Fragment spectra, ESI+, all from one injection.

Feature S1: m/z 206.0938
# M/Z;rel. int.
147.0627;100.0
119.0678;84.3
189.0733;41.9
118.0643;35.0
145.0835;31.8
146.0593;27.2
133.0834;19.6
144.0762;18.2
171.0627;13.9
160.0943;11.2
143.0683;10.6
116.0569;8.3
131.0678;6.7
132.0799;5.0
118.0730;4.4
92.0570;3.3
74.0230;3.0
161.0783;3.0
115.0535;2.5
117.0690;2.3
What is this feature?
Small ions: 144.0762 C5H10N3O2+, 132.0799 C9H10N+, 118.0643 C8H8N+. Formula: undetermined. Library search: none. Retention 6.6 min.

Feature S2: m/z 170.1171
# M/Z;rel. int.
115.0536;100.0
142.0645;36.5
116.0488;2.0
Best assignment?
Best ion formula, uncertain: C9H16NO2+. Much of the strong signal is not assigned to this ion. Retention 6.7 min.

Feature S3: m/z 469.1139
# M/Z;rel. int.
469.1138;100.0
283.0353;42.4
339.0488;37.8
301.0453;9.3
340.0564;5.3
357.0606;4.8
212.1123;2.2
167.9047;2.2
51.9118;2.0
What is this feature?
Tentative formulas, best first: C28H18N2NaO4+ (88% of fragment height). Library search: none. Retention 6.7 min.

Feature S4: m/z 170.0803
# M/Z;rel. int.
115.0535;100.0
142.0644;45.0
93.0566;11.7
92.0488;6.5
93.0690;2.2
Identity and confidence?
Composition C8H12NO3+; not identified further. Retention 6.7 min.

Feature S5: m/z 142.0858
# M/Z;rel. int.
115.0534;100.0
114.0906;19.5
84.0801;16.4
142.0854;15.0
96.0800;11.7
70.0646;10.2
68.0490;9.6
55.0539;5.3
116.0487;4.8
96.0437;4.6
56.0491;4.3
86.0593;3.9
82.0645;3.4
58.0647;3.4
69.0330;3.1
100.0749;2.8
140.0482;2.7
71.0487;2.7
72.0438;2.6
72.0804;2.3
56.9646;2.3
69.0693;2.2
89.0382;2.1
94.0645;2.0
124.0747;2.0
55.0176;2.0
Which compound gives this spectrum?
Ion C7H12NO2+, likely [M+H]+ of C7H11NO2; structure open. Retention 6.8 min.

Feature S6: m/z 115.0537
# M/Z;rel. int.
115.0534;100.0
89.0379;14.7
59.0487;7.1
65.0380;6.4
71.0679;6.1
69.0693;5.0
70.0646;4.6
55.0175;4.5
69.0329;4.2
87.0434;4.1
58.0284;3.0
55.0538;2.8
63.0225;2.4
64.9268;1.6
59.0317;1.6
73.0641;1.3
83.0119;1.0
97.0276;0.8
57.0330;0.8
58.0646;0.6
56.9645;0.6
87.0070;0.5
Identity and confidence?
Small ions: 89.0379 C7H5+, 63.0225 C5H3+. Formula: undetermined. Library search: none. Retention 6.8 min.

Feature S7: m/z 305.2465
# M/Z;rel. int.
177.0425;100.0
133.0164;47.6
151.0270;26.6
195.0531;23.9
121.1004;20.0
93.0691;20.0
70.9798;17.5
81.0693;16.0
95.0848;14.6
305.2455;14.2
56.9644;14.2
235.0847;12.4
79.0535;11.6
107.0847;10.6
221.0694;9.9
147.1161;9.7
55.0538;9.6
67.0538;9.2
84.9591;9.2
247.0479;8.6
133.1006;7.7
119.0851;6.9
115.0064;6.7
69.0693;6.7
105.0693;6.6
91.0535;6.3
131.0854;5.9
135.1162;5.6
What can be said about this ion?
Best ion formula, uncertain: C20H33O2+. Much of the strong signal is not assigned to this ion. Retention 6.8 min.

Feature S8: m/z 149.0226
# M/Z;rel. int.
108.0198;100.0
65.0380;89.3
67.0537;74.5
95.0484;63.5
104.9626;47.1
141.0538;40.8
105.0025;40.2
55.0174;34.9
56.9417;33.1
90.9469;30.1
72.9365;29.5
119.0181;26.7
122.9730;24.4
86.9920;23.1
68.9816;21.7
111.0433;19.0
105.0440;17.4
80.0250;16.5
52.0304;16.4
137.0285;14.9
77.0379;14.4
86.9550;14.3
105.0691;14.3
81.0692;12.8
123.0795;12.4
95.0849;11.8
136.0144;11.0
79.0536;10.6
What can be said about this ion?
Best ion formula, uncertain: C8H5O3+. Much of the strong signal is not assigned to this ion. Retention 6.8 min.

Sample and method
Organism: Homo sapiens
Acquired on: Orbitrap Fusion Lumos
Preparation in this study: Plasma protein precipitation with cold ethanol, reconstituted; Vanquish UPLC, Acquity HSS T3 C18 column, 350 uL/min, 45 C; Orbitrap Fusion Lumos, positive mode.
Group: suite 2 material C
Material: plasma (NIST RM 8231 suite)
Extract: cold ethanol protein precipitation
Method: C18 HSS T3, positive mode
Dataset: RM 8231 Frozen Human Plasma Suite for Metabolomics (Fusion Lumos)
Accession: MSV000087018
